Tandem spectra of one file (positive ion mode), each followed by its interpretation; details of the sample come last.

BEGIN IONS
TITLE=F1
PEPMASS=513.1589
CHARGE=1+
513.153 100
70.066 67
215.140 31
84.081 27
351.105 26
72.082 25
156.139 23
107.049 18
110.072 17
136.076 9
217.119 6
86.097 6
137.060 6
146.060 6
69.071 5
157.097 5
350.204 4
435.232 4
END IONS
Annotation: Small ions: 157.097 C7H13N2O2+, 110.072 C5H8N3+, 107.049 C7H7O+, 86.097 C5H12N+, 84.081 C5H10N+, 72.082 C4H10N+, 70.066 C4H8N+, 69.071 C5H9+. Commonly read as 110.072 (histidine immonium), 84.081 (lysine or pipecolate immonium), 70.066 (proline immonium), though other structures fit. tR 514 s.

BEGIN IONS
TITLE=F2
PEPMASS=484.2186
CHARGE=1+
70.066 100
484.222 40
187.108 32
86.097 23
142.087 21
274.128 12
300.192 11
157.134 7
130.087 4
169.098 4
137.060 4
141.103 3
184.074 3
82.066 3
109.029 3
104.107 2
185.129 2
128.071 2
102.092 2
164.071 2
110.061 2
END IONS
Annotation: Candidate ion formulas, none certain: C24H30N5O6+ (score 0.09, explains 100%). Small ions: 157.134 C8H17N2O+, 142.087 C7H12NO2+, 86.097 C5H12N+, 70.066 C4H8N+. Commonly read as 70.066 (proline immonium), though other structures fit. tR 514 s.

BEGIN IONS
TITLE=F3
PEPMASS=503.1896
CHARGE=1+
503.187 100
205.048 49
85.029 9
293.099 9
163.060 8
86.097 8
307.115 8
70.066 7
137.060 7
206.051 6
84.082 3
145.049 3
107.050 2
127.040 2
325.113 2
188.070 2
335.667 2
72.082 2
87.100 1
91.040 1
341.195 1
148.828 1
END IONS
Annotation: Small ions: 86.097 C5H12N+, 85.029 C4H5O2+, 84.082 C5H10N+, 70.066 C4H8N+. Commonly read as 86.097 (leucine or isoleucine immonium), though other structures fit. tR 514 s.

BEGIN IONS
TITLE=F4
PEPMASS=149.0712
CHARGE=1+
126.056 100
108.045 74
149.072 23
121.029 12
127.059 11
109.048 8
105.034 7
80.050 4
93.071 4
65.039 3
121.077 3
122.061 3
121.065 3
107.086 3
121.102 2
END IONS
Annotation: Best ion formula, uncertain: C8H9N2O+. tR 515 s.

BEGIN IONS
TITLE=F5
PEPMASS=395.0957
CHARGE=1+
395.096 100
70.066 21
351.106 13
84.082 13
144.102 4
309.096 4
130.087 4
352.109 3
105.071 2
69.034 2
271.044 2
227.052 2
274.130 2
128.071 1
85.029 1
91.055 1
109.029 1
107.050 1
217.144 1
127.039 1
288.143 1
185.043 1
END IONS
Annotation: Losses from the precursor: CO2 to 351.106, C3H2O3 to 309.096. Small ions: 144.102 C7H14NO2+, 130.087 C6H12NO2+, 128.071 C6H10NO2+, 105.071 C8H9+, 85.029 C4H5O2+, 84.082 C5H10N+, 70.066 C4H8N+. Commonly read as 84.082 (lysine or pipecolate immonium), 70.066 (proline immonium), though other structures fit. tR 515 s.

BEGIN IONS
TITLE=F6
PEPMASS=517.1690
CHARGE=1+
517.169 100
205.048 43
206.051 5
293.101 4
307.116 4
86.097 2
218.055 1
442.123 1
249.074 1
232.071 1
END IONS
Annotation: Ion C24H30NaO11+, likely [M+Na]+ of C24H30O11; structure open. tR 516 s.
Peak assignments: m/z 205.048 C9H10NaO4+; m/z 293.101 C13H18NaO6+; m/z 307.116 C14H20NaO6+; m/z 517.169 C24H30NaO11+ (precursor)

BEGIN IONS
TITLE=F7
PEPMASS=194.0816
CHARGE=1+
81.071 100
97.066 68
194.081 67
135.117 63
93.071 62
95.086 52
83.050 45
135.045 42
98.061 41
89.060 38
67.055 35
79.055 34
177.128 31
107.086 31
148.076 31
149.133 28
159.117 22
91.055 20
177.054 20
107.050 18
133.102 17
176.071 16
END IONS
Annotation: Best ion formula, uncertain: C10H12NO3+. tR 516 s.
Peak assignments: m/z 67.055 C5H7+; m/z 79.055 C6H7+; m/z 81.071 C6H9+; m/z 83.050 C5H7O+; m/z 89.060 C4H9O2+; m/z 91.055 C7H7+; m/z 93.071 C7H9+; m/z 95.086 C7H11+; m/z 97.066 C6H9O+; m/z 98.061 C5H8NO+; m/z 107.050 C7H7O+; m/z 107.086 C8H11+; m/z 135.045 C8H7O2+; m/z 148.076 C9H10NO+; m/z 176.071 C10H10NO2+; m/z 194.081 C10H12NO3+ (precursor)

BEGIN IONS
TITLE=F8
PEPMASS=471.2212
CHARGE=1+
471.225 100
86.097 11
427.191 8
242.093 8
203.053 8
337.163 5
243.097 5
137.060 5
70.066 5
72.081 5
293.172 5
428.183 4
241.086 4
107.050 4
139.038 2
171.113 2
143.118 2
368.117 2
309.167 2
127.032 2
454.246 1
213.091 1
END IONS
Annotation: Small ions: 171.113 C8H15N2O2+, 143.118 C7H15N2O+, 107.050 C7H7O+, 86.097 C5H12N+, 72.081 C4H10N+, 70.066 C4H8N+. Commonly read as 86.097 (leucine or isoleucine immonium), 70.066 (proline immonium), though other structures fit. tR 516 s.

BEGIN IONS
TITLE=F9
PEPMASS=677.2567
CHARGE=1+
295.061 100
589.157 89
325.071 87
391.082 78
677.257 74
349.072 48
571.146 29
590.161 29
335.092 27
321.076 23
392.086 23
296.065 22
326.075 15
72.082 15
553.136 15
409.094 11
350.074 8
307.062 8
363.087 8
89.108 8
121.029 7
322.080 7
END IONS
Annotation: Small ions: 121.029 C7H5O2+, 89.108 C4H13N2+, 72.082 C4H10N+. tR 516 s.

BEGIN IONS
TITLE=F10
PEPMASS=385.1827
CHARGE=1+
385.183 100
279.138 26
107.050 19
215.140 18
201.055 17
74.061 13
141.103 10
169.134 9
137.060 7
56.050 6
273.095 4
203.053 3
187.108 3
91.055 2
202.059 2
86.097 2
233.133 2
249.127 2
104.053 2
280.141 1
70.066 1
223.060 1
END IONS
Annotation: Small ions: 141.103 C7H13N2O+, 107.050 C7H7O+, 91.055 C7H7+, 86.097 C5H12N+, 74.061 C3H8NO+, 70.066 C4H8N+. tR 516 s.

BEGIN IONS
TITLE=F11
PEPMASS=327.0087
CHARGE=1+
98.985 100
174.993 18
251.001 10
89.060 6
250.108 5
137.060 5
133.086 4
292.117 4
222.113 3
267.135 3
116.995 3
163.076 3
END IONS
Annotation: Best ion formula, uncertain: C9H19Cl3O4P+. tR 516 s.

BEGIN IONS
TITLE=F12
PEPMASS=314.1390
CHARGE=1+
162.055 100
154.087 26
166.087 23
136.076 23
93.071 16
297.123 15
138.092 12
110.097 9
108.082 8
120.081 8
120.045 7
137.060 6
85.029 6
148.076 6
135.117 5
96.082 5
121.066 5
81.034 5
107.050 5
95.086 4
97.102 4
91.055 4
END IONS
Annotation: Ion C18H20NO4+, likely [M+H]+ of C18H19NO4; structure open. tR 517 s.
Peak assignments: m/z 81.034 C5H5O+; m/z 85.029 C4H5O2+; m/z 93.071 C7H9+; m/z 95.086 C7H11+; m/z 96.082 C6H10N+; m/z 107.050 C7H7O+; m/z 108.082 C7H10N+; m/z 110.097 C7H12N+; m/z 120.045 C7H6NO+; m/z 120.081 C8H10N+; m/z 121.066 C8H9O+; m/z 135.117 C10H15+; m/z 136.076 C8H10NO+; m/z 137.060 C8H9O2+; m/z 138.092 C8H12NO+; m/z 148.076 C9H10NO+; m/z 154.087 C8H12NO2+; m/z 162.055 C9H8NO2+; m/z 166.087 C9H12NO2+

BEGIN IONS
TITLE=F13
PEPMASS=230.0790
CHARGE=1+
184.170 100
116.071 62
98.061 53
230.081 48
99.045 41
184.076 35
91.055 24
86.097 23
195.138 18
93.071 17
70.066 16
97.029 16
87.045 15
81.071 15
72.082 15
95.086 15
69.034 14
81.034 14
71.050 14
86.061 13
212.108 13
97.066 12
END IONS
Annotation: Small ions: 116.071 C5H10NO2+, 99.045 C5H7O2+, 98.061 C5H8NO+, 97.066 C6H9O+, 97.029 C5H5O2+, 95.086 C7H11+, 93.071 C7H9+, 91.055 C7H7+, 87.045 C4H7O2+, 86.097 C5H12N+, 81.071 C6H9+, 81.034 C5H5O+, 72.082 C4H10N+, 70.066 C4H8N+, 69.034 C4H5O+. Commonly read as 91.055 (benzyl or tropylium), 86.097 (leucine or isoleucine immonium), 70.066 (proline immonium), though other structures fit. tR 517 s.

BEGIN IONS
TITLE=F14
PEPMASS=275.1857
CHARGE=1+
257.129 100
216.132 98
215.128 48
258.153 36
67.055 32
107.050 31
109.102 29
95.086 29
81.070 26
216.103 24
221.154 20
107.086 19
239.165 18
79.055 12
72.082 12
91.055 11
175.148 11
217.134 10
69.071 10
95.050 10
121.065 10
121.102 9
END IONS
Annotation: Ion C14H27O5+, likely [M+H]+ of C14H26O5; structure open. tR 517 s.
Peak assignments: m/z 67.055 C5H7+; m/z 69.071 C5H9+; m/z 79.055 C6H7+; m/z 81.070 C6H9+; m/z 91.055 C7H7+; m/z 95.050 C6H7O+; m/z 95.086 C7H11+; m/z 107.050 C7H7O+; m/z 107.086 C8H11+; m/z 109.102 C8H13+; m/z 121.065 C8H9O+; m/z 121.102 C9H13+; m/z 175.148 C13H19+; m/z 215.128 C11H19O4+; m/z 221.154 C14H21O2+; m/z 239.165 C14H23O3+

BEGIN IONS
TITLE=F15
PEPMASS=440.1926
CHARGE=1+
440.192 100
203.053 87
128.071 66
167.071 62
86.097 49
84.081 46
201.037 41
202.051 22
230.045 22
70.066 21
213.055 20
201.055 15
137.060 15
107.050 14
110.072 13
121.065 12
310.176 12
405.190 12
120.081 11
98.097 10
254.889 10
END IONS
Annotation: Small ions: 128.071 C6H10NO2+, 120.081 C8H10N+, 110.072 C5H8N3+, 107.050 C7H7O+, 98.097 C6H12N+, 86.097 C5H12N+, 84.081 C5H10N+, 70.066 C4H8N+. Commonly read as 110.072 (histidine immonium), 86.097 (leucine or isoleucine immonium), 84.081 (lysine or pipecolate immonium), though other structures fit. tR 518 s.

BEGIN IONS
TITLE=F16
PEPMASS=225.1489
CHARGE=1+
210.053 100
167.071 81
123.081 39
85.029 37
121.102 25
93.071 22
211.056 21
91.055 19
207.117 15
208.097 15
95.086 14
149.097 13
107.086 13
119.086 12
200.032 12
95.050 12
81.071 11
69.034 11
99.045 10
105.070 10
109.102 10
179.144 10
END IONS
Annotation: Ion C13H21O3+, likely [M+H]+ of C13H20O3; structure open. tR 518 s.
Peak assignments: m/z 69.034 C4H5O+; m/z 81.071 C6H9+; m/z 85.029 C4H5O2+; m/z 91.055 C7H7+; m/z 93.071 C7H9+; m/z 95.050 C6H7O+; m/z 95.086 C7H11+; m/z 99.045 C5H7O2+; m/z 105.070 C8H9+; m/z 107.086 C8H11+; m/z 109.102 C8H13+; m/z 119.086 C9H11+; m/z 121.102 C9H13+; m/z 123.081 C8H11O+; m/z 149.097 C10H13O+; m/z 167.071 C9H11O3+; m/z 179.144 C12H19O+

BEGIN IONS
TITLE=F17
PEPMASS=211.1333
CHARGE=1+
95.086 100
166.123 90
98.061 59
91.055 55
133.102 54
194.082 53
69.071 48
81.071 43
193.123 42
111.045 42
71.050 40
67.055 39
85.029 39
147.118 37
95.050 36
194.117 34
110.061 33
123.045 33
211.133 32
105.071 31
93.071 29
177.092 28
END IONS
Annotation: Ion C12H19O3+, likely [M+H]+ of C12H18O3; structure open. tR 518 s.
Possible structures for C12H18O3 [M+H]+ (probability): Jasmonic acid, CCC=CCC1C(=O)CCC1CC(=O)O, p=16%; Dihydro-3-(2-octenyl)-2,5-furandione, CCCCCC=CCC1CC(=O)OC1=O, p=4%; other, p=80%
Peak assignments: m/z 67.055 C5H7+; m/z 69.071 C5H9+; m/z 71.050 C4H7O+; m/z 81.071 C6H9+; m/z 85.029 C4H5O2+; m/z 91.055 C7H7+; m/z 93.071 C7H9+; m/z 95.050 C6H7O+; m/z 95.086 C7H11+; m/z 105.071 C8H9+; m/z 111.045 C6H7O2+; m/z 123.045 C7H7O2+; m/z 133.102 C10H13+; m/z 147.118 C11H15+; m/z 177.092 C11H13O2+; m/z 193.123 C12H17O2+; m/z 211.133 C12H19O3+ (precursor)

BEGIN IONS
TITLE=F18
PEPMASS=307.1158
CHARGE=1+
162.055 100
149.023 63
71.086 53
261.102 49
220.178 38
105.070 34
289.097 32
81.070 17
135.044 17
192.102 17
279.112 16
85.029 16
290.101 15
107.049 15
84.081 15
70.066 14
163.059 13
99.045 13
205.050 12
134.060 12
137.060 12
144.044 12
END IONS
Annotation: Small ions: 107.049 C7H7O+, 105.070 C8H9+, 99.045 C5H7O2+, 85.029 C4H5O2+, 84.081 C5H10N+, 81.070 C6H9+, 71.086 C5H11+, 70.066 C4H8N+. tR 518 s.

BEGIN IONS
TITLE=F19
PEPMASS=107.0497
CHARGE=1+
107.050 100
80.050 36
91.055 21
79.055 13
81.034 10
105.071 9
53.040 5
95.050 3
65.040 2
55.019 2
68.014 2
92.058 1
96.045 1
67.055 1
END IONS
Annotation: The ion is C7H7O+. tR 519 s.

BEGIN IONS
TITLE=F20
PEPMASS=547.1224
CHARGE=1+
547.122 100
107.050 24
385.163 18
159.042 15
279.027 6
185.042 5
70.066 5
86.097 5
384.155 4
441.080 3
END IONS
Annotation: Small ions: 107.050 C7H7O+, 86.097 C5H12N+, 70.066 C4H8N+. Commonly read as 86.097 (leucine or isoleucine immonium), 70.066 (proline immonium), though other structures fit. tR 519 s.

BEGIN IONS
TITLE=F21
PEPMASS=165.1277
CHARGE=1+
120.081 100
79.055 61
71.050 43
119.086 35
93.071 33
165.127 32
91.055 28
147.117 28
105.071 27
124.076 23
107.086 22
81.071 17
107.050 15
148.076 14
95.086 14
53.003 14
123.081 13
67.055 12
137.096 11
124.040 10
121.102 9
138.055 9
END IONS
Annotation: Losses from the precursor: H2O to 147.117, C2H4 to 137.096, C3H6 to 123.081, C2H6O to 119.086. Small ions: 137.096 C9H13O+, 123.081 C8H11O+, 121.102 C9H13+, 120.081 C8H10N+, 119.086 C9H11+, 107.086 C8H11+, 107.050 C7H7O+, 105.071 C8H9+, 95.086 C7H11+, 93.071 C7H9+, 91.055 C7H7+, 81.071 C6H9+, 79.055 C6H7+, 71.050 C4H7O+, 67.055 C5H7+. Commonly read as 120.081 (phenylalanine immonium), 91.055 (benzyl or tropylium), though other structures fit. tR 519 s.

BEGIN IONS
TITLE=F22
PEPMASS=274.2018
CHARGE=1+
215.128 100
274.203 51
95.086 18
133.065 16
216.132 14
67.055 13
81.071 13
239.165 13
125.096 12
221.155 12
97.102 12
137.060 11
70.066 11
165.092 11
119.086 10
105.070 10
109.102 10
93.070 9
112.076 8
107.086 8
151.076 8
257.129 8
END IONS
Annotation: Ion C14H28NO4+, likely [M+NH4]+ of C14H24O4; structure open. tR 520 s.
Peak assignments: m/z 67.055 C5H7+; m/z 81.071 C6H9+; m/z 93.070 C7H9+; m/z 95.086 C7H11+; m/z 97.102 C7H13+; m/z 105.070 C8H9+; m/z 107.086 C8H11+; m/z 109.102 C8H13+; m/z 119.086 C9H11+; m/z 125.096 C8H13O+; m/z 133.065 C9H9O+; m/z 137.060 C8H9O2+; m/z 215.128 C11H19O4+; m/z 221.155 C14H21O2+; m/z 239.165 C14H23O3+; m/z 274.203 C14H28NO4+ (precursor)

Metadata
Organism or sample type: Cyrtopodium glutiniferum
Mass spectrometer: Q Exactive Plus
Preparation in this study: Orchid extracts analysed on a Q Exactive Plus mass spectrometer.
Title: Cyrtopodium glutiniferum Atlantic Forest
